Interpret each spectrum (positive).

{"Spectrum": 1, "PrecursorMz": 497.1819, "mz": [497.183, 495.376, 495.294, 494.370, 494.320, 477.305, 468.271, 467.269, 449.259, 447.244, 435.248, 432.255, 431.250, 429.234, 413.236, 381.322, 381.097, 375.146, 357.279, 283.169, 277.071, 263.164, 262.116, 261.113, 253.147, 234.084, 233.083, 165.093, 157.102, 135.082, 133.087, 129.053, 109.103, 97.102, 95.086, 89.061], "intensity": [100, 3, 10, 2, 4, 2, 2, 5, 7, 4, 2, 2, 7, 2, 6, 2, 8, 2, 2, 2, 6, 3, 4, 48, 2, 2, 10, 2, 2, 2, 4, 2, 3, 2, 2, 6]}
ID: Likely formula C25H30O9 ([M+Na]+, ion C25H30NaO9+). Class: Benzene and substituted derivatives. A better scan would help confirm this. Observed at 5.6 min.

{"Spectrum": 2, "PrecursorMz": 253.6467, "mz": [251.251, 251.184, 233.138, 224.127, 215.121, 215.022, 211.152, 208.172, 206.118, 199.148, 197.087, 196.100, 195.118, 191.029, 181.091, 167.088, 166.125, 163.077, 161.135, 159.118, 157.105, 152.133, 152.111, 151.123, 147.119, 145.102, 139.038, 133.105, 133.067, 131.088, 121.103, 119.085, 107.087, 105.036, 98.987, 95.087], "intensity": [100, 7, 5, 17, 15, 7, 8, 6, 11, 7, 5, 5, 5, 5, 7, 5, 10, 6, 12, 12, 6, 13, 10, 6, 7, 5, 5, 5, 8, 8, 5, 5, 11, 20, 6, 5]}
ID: Formula: undetermined. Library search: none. Observed at 5.5 min.

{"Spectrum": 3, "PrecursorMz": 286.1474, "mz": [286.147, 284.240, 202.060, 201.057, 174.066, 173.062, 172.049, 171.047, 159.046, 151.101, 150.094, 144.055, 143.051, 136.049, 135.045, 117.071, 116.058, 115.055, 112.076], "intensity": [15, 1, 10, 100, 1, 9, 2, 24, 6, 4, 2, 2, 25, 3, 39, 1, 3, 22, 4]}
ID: The ion is C17H20NO3+. A better scan would help confirm this. Observed at 5.5 min.

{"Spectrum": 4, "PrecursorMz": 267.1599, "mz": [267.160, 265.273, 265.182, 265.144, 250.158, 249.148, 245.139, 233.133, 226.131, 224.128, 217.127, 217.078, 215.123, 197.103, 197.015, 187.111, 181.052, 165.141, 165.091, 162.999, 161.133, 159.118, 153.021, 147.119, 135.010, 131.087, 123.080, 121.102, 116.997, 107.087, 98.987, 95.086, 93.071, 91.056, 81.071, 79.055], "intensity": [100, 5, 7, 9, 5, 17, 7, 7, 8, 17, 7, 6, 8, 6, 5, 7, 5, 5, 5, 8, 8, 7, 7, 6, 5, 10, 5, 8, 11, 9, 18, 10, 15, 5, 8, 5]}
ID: Neutral losses: H2O to 249.148, C6H10O4 to 121.102. Fragment formulas: 249.148 C15H21O3+, 93.071 C7H9+. The ion is C15H23O4+. Observed at 5.6 min.

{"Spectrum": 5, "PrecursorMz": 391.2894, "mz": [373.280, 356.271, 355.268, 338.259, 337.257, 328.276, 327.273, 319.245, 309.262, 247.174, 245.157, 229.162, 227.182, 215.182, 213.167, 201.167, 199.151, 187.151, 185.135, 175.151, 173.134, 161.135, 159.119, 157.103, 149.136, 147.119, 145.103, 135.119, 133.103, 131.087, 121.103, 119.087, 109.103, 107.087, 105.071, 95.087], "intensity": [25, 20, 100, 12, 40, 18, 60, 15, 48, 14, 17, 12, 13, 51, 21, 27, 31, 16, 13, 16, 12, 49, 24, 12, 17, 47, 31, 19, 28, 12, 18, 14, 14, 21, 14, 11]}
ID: Neutral losses: H2O to 373.280, 2 H2O to 355.268, 3 H2O to 337.257, CH2O2 + H2O to 327.273. Ion formula probably C24H39O4+. A better scan would help confirm this. Observed at 5.4 min.

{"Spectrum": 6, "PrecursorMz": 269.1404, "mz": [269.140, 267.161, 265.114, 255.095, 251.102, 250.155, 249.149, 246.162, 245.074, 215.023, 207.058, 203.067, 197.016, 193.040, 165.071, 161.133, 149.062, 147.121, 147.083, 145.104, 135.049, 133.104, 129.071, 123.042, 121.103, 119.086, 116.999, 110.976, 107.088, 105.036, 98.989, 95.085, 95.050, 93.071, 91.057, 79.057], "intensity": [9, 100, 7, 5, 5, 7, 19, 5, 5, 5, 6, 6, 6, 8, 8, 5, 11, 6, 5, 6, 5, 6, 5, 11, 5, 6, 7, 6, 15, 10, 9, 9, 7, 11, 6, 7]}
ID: Neutral losses: C6H10O5 to 107.088. Ion formula probably C14H21O5+. A better scan would help confirm this. Some main peaks are unassigned, so the spectrum may be mixed. Observed at 5.3 min.

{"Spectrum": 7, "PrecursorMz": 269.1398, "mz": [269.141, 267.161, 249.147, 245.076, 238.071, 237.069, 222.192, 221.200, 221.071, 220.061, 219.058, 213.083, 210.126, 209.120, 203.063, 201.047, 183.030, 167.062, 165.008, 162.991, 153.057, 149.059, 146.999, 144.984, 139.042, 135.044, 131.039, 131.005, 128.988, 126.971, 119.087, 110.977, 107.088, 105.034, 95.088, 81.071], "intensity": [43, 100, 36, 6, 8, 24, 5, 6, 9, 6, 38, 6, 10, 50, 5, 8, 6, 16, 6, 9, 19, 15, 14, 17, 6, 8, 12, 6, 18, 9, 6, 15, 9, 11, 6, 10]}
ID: Neutral losses: C2H4O2 to 209.120. Ion formula probably C14H21O5+. A better scan would help confirm this. Some main peaks are unassigned, so the spectrum may be mixed. Observed at 5.4 min.

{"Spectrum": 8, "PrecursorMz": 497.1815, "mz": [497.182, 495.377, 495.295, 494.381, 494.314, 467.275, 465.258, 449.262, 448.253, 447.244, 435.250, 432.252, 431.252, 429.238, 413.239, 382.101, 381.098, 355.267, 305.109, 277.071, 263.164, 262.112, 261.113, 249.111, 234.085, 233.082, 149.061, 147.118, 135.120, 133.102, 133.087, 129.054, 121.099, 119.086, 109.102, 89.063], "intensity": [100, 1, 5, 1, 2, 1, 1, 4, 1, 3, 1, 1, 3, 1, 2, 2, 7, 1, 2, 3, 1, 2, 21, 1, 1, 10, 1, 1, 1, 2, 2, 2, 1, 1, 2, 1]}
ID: Likely formula C25H30O9 ([M+Na]+, ion C25H30NaO9+). Class: Benzene and substituted derivatives. A better scan would help confirm this. Observed at 5.6 min.

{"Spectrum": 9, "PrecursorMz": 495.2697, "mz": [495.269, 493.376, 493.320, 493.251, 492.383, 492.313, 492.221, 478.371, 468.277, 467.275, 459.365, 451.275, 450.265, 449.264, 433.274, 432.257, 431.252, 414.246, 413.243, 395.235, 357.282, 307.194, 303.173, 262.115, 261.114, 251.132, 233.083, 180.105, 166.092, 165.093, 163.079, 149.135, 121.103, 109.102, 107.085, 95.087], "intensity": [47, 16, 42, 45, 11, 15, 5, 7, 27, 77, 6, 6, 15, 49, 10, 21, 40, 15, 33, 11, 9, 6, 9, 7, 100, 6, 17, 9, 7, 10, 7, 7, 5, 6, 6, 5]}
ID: Neutral losses: CO to 467.275, CH2O2 to 449.264, CH2O2 + H2O to 431.252. Tentative formulas, best first: C30H40O4P+ (77% of fragment height). Top candidate: [M+H]+ of C30H39O4P. Under C30H40O4P+: main product ions: 467.275 C29H40O3P+, 109.102 C8H13+, 107.085 C8H11+, 95.087 C7H11+. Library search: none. Observed at 5.3 min.

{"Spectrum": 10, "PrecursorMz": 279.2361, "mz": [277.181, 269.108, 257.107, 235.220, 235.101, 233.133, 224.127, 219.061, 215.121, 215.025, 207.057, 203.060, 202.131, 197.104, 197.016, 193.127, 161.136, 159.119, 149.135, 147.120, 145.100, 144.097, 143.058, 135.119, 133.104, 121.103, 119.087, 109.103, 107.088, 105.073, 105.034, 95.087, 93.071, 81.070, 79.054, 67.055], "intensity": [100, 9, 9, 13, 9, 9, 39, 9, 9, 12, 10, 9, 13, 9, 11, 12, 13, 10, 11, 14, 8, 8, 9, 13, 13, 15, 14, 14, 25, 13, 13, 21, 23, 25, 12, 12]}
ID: Low-mass fragments fit 121.103 C9H13+, 95.087 C7H11+, 93.071 C7H9+. Formula: undetermined. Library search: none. Observed at 5.4 min.

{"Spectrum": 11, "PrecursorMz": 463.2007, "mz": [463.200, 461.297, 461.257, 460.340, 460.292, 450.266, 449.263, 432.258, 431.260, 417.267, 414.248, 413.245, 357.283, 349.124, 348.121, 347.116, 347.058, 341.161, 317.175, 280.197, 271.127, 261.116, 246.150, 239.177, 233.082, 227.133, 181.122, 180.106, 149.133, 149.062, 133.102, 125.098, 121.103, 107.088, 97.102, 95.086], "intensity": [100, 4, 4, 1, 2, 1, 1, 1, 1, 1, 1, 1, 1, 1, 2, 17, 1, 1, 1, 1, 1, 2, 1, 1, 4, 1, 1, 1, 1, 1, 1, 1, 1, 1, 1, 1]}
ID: Ion formula probably C22H32NaO9+. A better scan would help confirm this. Observed at 5.3 min.

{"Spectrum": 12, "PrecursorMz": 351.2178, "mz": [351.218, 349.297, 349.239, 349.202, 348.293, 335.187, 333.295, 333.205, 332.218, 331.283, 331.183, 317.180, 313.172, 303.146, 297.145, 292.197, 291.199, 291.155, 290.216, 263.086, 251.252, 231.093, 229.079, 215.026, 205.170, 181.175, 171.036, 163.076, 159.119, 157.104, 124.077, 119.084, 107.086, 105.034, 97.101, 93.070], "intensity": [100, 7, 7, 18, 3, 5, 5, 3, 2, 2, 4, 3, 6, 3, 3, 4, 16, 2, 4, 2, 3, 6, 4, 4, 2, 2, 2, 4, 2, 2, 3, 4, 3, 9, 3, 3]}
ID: Neutral losses: H2O to 333.205, C2H4O2 to 291.199. Fragments: 335.187 C19H27O5+, 291.199 C18H27O3+, 119.084 C9H11+, 105.034 C7H5O+. Ion formula probably C20H31O5+. Observed at 5.6 min.

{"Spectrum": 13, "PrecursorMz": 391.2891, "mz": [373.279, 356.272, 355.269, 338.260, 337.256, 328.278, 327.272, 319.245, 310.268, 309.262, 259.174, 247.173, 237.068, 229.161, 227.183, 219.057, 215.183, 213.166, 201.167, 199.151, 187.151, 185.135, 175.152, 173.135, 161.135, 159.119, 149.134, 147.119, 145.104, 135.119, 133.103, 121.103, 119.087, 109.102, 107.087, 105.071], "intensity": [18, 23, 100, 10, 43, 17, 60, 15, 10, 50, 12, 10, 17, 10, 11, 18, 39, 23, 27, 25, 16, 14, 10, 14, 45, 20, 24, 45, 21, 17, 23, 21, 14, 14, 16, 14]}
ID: Neutral losses: H2O to 373.279, 2 H2O to 355.269, 3 H2O to 337.256, CH2O2 + H2O to 327.272. The ion is C24H39O4+. A better scan would help confirm this. Observed at 5.4 min.

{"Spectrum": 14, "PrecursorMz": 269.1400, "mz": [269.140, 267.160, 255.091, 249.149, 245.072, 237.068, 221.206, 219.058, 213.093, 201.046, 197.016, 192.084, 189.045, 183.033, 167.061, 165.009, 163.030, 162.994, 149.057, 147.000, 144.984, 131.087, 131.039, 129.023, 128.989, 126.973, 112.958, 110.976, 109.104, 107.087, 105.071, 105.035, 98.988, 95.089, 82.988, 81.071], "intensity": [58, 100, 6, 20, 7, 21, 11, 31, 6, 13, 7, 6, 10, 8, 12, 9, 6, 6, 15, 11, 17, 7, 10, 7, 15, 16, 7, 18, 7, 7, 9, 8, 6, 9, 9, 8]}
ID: Ion formula probably C14H21O5+. A better scan would help confirm this. Some main peaks are unassigned, so the spectrum may be mixed. Observed at 5.4 min.

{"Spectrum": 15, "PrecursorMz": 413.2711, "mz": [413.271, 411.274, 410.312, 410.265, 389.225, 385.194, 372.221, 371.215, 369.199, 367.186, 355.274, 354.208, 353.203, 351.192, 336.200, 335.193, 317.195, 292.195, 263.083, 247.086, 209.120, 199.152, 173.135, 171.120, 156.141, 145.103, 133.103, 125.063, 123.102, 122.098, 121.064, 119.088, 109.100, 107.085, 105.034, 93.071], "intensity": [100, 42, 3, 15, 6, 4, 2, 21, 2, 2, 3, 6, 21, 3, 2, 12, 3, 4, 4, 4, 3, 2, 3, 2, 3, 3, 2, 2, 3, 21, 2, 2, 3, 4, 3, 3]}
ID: Ion formula probably C24H38NaO4+. A better scan would help confirm this. Some main peaks are unassigned, so the spectrum may be mixed. Observed at 5.5 min.

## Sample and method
Organism or sample type: Homo sapiens
Instrument: impact
Study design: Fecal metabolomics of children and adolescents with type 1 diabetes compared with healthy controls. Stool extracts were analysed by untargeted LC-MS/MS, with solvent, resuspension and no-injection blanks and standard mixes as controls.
Extract: methanol-water (1:1)
Clinical group: healthy
Material: feces
Method: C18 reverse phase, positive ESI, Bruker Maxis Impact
Data set: SEED Grants - - Fecal
Keywords: GNPS, SEED Grants, Metabolomics, Fecal
